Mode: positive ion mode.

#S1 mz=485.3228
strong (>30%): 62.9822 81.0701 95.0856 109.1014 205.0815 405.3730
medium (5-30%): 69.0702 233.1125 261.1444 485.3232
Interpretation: Low-mass fragments fit 109.1014 C8H13+, 95.0856 C7H11+, 81.0701 C6H9+. Retention time: 397 s.

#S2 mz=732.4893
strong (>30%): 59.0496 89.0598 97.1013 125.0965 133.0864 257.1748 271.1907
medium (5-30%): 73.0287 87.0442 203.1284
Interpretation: C38H70NO12+; most likely C38H66O12 as [M+NH4]+. No structure assigned. (p = 0.80). Retention time: 399 s.

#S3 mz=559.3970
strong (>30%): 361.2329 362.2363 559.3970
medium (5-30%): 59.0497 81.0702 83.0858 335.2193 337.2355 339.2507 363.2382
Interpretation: Low-mass fragments fit 83.0858 C6H11+, 81.0702 C6H9+, 59.0497 C3H7O+. Retention time: 396 s.

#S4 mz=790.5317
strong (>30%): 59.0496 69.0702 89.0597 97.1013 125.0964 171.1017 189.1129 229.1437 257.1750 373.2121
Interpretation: C41H76NO13+; most likely C41H72O13 as [M+NH4]+. No structure assigned. This scan alone may not settle the call. (p = 0.72). Retention time: 387 s.

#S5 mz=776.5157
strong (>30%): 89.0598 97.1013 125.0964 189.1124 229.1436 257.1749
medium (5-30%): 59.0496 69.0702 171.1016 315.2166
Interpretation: C40H74NO13+; most likely C40H70O13 as [M+NH4]+. No structure assigned. (p = 0.77). Retention time: 378 s.

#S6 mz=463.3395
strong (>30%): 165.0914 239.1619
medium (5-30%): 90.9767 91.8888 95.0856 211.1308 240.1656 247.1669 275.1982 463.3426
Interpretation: Low-mass fragments fit 95.0856 C7H11+. Retention time: 412 s.

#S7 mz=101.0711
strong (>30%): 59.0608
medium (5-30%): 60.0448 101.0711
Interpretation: Fragments: 60.0448 C2H6NO+, 59.0608 C2H7N2+. C4H9N2O+; most likely C4H8N2O as [M+H]+. No structure assigned. Likely class: Carboxylic acids and derivatives. (p = 0.82). Retention time: 413 s.
Structure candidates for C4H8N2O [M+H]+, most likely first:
N-(1-aminoethylidene)acetamide, CC(=O)N=C(C)N (20%)
N-(methyliminomethyl)acetamide, CN=CNC(C)=O (5%)
other (75%)

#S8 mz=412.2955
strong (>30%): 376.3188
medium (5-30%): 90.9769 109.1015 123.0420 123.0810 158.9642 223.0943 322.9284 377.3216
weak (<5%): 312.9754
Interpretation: Losses from the precursor: HCl to 376.3188. Low-mass fragments fit 123.0810 C8H11O+, 109.1015 C8H13+. Retention time: 389 s.

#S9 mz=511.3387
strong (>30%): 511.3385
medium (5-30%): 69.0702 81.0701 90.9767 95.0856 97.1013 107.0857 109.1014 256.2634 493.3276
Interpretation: Ion formula probably C30H48NaO5+. This ion alone may not settle the call. (p = 0.54). Retention time: 397 s.

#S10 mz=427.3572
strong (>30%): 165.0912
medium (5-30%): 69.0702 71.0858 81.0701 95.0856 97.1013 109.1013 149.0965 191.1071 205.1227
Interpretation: Fragment formulas: 205.1227 C13H17O2+, 191.1071 C12H15O2+, 165.0912 C10H13O2+, 95.0856 C7H11+, 81.0701 C6H9+, 69.0702 C5H9+. C29H47O2+; most likely C29H46O2 as [M+H]+. No structure assigned. Likely class: Prenol lipids. (p = 0.82). Retention time: 407 s.
Structure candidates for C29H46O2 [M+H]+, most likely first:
CC(C)=CCCC(C)=CCCC(C)CCCC1(C)CCc2c(C)c(O)c(C)c(C)c2O1 (49%)
other (51%)

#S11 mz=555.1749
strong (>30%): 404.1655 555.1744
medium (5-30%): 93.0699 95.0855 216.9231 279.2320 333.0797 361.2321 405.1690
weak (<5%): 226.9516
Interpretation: Low-mass fragments fit 95.0855 C7H11+, 93.0699 C7H9+. Retention time: 404 s.

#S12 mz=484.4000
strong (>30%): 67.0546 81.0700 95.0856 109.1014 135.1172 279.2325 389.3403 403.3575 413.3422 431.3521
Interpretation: C28H54NO5+; most likely C28H50O5 as [M+NH4]+. No structure assigned. (p = 0.82). Retention time: 386 s.

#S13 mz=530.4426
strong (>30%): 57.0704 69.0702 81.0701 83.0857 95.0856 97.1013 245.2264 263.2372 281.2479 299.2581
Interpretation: C30H60NO6+; most likely C30H56O6 as [M+NH4]+. No structure assigned. This scan alone may not settle the call. (p = 0.82). Retention time: 401 s.

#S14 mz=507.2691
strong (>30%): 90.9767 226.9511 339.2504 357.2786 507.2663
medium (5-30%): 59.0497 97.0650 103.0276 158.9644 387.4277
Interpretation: Low-mass fragments fit 97.0650 C6H9O+, 59.0497 C3H7O+. Retention time: 374 s.

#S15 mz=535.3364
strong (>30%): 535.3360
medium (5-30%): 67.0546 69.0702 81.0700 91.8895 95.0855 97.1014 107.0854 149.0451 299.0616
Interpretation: Low-mass fragments fit 95.0855 C7H11+, 81.0700 C6H9+, 69.0702 C5H9+. Retention time: 414 s.

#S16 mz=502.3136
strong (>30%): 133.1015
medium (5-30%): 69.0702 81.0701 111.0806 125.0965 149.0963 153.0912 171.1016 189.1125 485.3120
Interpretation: Low-mass fragments fit 171.1016 C9H15O3+, 149.0963 C10H13O+, 133.1015 C10H13+. Retention time: 374 s.

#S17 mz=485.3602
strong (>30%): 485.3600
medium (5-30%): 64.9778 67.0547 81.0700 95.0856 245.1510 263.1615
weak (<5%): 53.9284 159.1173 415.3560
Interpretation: Tentatively Cc1c(C)c2c(c(C)c1O)CCC(C)(CCCC(C)CCCC(C)(O)CCCC(C)(C)O)O2 or a related isomer (C29H50O4, [M+Na]+). Likely class: Prenol lipids. This ion alone may not settle the call. (p = 0.51). Retention time: 407 s.

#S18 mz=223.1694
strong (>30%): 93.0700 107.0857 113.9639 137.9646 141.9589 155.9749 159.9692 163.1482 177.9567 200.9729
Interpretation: Main product ions: 163.1482 C12H19+, 107.0857 C8H11+, 93.0700 C7H9+. C14H23O2+; most likely C14H22O2 as [M+H]+. No structure assigned. Much of the strong signal is not assigned to this ion. Retention time: 382 s.

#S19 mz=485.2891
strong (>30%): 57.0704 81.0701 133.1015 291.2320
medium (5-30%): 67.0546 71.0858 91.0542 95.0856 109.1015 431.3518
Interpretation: Likely CCCc1ccc(C2OC(C(O)CO)C3OC(c4ccc(CCC)cc4)OC(CCC)C3O2)cc1 (C29H40O6, [M+H]+). This scan alone may not settle the call. (p = 0.76). Retention time: 375 s.
Structure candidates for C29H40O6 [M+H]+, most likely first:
CCCc1ccc(C2OC(C(O)CO)C3OC(c4ccc(CCC)cc4)OC(CCC)C3O2)cc1 (76%)
other (24%)

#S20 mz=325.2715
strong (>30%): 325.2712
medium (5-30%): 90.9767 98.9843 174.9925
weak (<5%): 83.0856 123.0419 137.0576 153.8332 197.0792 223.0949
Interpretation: The ion is C18H38NaO3+. This ion alone may not settle the call. Retention time: 405 s.

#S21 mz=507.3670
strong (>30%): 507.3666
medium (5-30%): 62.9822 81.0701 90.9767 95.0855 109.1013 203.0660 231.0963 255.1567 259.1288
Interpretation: Low-mass fragments fit 109.1013 C8H13+, 95.0855 C7H11+, 81.0701 C6H9+. Retention time: 398 s.

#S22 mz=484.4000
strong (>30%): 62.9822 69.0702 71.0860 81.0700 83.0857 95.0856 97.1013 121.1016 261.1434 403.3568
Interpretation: Low-mass fragments fit 95.0856 C7H11+, 81.0700 C6H9+, 69.0702 C5H9+. Retention time: 412 s.

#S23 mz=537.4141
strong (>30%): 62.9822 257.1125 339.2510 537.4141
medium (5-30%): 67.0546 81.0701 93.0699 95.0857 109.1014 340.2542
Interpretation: Low-mass fragments fit 95.0857 C7H11+, 81.0701 C6H9+, 67.0546 C5H7+. Retention time: 418 s.

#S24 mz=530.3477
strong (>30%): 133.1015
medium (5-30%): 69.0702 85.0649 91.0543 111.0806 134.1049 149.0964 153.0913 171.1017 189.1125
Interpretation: C31H48NO6+; most likely C31H44O6 as [M+NH4]+. No structure assigned. Likely class: Benzene and substituted derivatives. (p = 0.87). Retention time: 374 s.

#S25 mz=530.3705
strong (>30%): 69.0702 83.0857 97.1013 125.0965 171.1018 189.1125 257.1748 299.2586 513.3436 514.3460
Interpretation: Ion formula probably C28H52NO8+. (p = 0.56). Retention time: 399 s.

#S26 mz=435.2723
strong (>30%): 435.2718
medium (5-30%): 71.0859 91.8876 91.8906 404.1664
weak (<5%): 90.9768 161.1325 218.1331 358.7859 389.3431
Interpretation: Ion formula probably C23H40NaO6+. This ion alone may not settle the call. Retention time: 386 s.

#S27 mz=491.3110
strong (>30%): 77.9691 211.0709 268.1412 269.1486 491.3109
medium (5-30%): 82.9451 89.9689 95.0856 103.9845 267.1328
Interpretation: Low-mass fragments fit 95.0856 C7H11+. Retention time: 410 s.

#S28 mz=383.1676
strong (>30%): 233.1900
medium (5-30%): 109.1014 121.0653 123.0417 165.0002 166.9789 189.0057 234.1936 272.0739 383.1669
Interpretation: Low-mass fragments fit 121.0653 C8H9O+, 109.1014 C8H13+. Retention time: 387 s.

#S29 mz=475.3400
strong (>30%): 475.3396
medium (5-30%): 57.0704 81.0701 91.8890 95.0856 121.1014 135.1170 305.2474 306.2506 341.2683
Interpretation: Low-mass fragments fit 121.1014 C9H13+, 95.0856 C7H11+, 81.0701 C6H9+. Retention time: 388 s.

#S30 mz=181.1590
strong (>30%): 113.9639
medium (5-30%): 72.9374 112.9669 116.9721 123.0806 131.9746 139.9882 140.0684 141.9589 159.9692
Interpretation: Ion formula probably C12H21O+. Much of the strong signal is not assigned to this ion. Retention time: 413 s.

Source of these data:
Source: Homo sapiens
MS platform: Q Exactive
Study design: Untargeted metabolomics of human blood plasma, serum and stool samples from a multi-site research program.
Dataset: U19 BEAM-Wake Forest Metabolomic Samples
Keywords: Serum, Plasma, Fecal
Repository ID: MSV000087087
